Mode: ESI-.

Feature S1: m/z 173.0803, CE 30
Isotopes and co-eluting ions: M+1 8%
[m/z=61.9142, I=3.1 | m/z=83.0485, I=4.3 "C5H7O- (loss of C3H6O3)" | m/z=111.0799, I=100.0 "C7H11O- (loss of CH2O3)" | m/z=129.0907, I=3.3 | m/z=136.8611, I=6.6 | m/z=173.0802, I=64.0 "C8H13O4- precursor"]
Interpretation: Likely Suberic acid, O=C(O)CCCCCCC(=O)O (C8H14O4, [M-H]-). Likely class: Fatty Acyls. Confidence 0.81. Observed at 99 s.
Chance of each structure for C8H14O4 [M-H]-: 81% Suberic acid, O=C(O)CCCCCCC(=O)O; 19% none of these

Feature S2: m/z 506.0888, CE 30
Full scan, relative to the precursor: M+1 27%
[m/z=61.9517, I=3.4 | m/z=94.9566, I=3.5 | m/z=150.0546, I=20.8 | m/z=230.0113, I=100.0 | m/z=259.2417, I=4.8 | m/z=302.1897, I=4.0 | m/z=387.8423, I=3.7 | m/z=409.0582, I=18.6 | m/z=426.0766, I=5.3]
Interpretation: Formula candidates: C26H20NO8S- 0.11. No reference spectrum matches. Observed at 102 s.

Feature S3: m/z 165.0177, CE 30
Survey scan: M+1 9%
[m/z=116.1587, I=2.1 | m/z=121.0278, I=100.0 "C7H5O2- (loss of CO2)" | m/z=122.0231, I=11.7 | m/z=123.8715, I=2.2 | m/z=165.0179, I=11.7 "C8H5O4- precursor"]
Interpretation: C8H5O4-; most likely C8H6O4 as [M-H]-. No structure assigned. Confidence 0.88. Observed at 111 s.

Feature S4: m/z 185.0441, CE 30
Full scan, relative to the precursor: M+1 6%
[m/z=69.0331, I=7.5 "C4H5O- (loss of C4H4O4)" | m/z=97.0642, I=100.0 "C6H9O- (loss of C2O4)" | m/z=104.0087, I=3.6 | m/z=113.0228, I=96.8 "C5H5O3- (loss of C3H4O2)" | m/z=158.9704, I=3.5 | m/z=185.0445, I=5.9 "C8H9O5- precursor"]
Interpretation: C8H9O5-; most likely C8H10O5 as [M-H]-. No structure assigned. Confidence 0.85. Observed at 117 s.
Chance of each structure for C8H10O5 [M-H]-: 16% 3-(2,6-dioxooxan-3-yl)propanoic acid, O=C(O)CCC1CCC(=O)OC1=O; 84% none of these

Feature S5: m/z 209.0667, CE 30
[m/z=101.8888, I=0.6 | m/z=124.0498, I=2.6 "C5H6N3O- (loss of C3H3NO2)" | m/z=137.0211, I=2.3 | m/z=152.0456, I=0.6 | m/z=194.0430, I=24.3 "C7H6N4O3-•" | m/z=209.0665, I=100.0 "C8H9N4O3- precursor"]
Interpretation: Likely 1,3,7-trimethyluric acid, Cn1c(=O)c2c(nc(O)n2C)n(C)c1=O (C8H10N4O3, [M-H]-). Confidence 0.75. The spectrum may be mixed. Observed at 121 s.
Chance of each structure for C8H10N4O3 [M-H]-: 75% 1,3,7-trimethyluric acid, Cn1c(=O)c2c(nc(O)n2C)n(C)c1=O; 4% 1,7,9-trimethyl-3H-purine-2,6,8-trione, Cn1c(=O)[nH]c2c(c1=O)n(C)c(=O)n2C; 3% 1,3,9-trimethyluric acid, Cn1c(=O)c2[nH]c(=O)n(C)c2n(C)c1=O; 18% none of these

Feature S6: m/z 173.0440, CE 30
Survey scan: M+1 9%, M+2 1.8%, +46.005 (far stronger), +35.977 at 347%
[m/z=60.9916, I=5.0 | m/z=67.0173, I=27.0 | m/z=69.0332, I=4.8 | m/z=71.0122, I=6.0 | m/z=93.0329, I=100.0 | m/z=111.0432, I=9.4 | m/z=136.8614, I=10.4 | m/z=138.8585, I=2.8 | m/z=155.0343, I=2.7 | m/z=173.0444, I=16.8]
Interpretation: No confident formula. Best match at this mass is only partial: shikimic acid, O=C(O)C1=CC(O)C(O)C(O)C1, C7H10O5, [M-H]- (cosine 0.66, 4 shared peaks). Observed at 121 s.

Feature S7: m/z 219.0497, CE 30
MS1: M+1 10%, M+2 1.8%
[m/z=79.9556, I=27.9 | m/z=80.9638, I=24.1 | m/z=93.0329, I=49.0 "C6H5O- (loss of C2H6O6)" | m/z=98.1166, I=12.1 | m/z=139.0385, I=65.7 "C7H7O3- (loss of CH4O4)" | m/z=161.1884, I=12.0 | m/z=173.0439, I=100.0 "C7H9O5- (loss of CH2O2)" | m/z=199.0406, I=83.2 | m/z=219.0471, I=20.7 "C8H11O7- precursor"]
Interpretation: Best ion formula, uncertain: C8H11O7-. Confidence 0.67. Observed at 122 s.

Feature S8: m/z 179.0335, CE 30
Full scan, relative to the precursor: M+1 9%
[m/z=135.0434, I=100.0 "C8H7O2- (loss of CO2)" | m/z=179.0334, I=29.5 "C9H7O4- precursor"]
Interpretation: C9H7O4-; most likely C9H8O4 as [M-H]-. No structure assigned. A better scan would help confirm this. Confidence 0.85. Observed at 127 s.
Chance of each structure for C9H8O4 [M-H]-: 28% Caffeic acid, O=C(O)C=Cc1ccc(O)c(O)c1; 5% COC(=O)c1ccc(C(=O)O)cc1; 5% 2,3-Dihydroxycinnamic acid, O=C(O)C=Cc1cccc(O)c1O; 62% none of these

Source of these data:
Species: Homo sapiens
MS platform: Thermo Q Exactive Plus Orbitrap
Preparation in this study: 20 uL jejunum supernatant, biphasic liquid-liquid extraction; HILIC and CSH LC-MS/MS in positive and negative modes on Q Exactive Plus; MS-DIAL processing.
Material: jejunum lumen supernatant
Method: HILIC, negative mode
Time: time point 12
Sample: factor: Time point 12
Title: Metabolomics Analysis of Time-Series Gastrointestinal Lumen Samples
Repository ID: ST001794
